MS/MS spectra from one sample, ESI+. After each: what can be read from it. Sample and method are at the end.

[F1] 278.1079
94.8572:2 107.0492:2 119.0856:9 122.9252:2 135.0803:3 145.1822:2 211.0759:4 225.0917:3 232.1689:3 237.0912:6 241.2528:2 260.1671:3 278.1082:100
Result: Best ion formula, uncertain: C13H18NaO5+. What was isolated is the M+1 isotope of that ion. It comes off at 3.6 min.

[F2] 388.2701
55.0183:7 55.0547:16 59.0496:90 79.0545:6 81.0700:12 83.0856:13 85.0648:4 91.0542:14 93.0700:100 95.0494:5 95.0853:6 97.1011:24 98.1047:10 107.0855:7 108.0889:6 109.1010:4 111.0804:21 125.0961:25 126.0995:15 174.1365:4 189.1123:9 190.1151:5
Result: C20H38NO6+; most likely C20H34O6 as [M+NH4]+. No structure assigned. Estimated probability 0.82. It comes off at 5.5 min.
Peaks:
  55.0183: C3H3O+
  55.0547: C4H7+
  59.0496: C3H7O+
  79.0545: C6H7+
  81.0700: C6H9+
  83.0856: C6H11+
  85.0648: C5H9O+
  91.0542: C7H7+
  93.0700: C7H9+
  95.0494: C6H7O+
  95.0853: C7H11+
  97.1011: C7H13+
  107.0855: C8H11+
  109.1010: C8H13+
  111.0804: C7H11O+
  125.0961: C8H13O+
  189.1123: C9H17O4+

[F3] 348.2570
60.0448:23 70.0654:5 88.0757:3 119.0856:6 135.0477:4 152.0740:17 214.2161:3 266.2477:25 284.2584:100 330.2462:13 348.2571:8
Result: C18H38NO3S+; most likely C18H37NO3S as [M+H]+. No structure assigned. Estimated probability 0.87. It comes off at 5.5 min.
Peaks:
  60.0448: C2H6NO+
  70.0654: C4H8N+
  119.0856: C9H11+
  135.0477: C5H11O2S+
  152.0740: C5H14NO2S+
  266.2477: C17H32NO+ loss of CH6O2S
  284.2584: C17H34NO2+ loss of CH4OS
  330.2462: C18H36NO2S+ loss of H2O
  348.2571: precursor

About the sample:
Source given for the study: environmental samples
MS platform: Q Exactive
Sample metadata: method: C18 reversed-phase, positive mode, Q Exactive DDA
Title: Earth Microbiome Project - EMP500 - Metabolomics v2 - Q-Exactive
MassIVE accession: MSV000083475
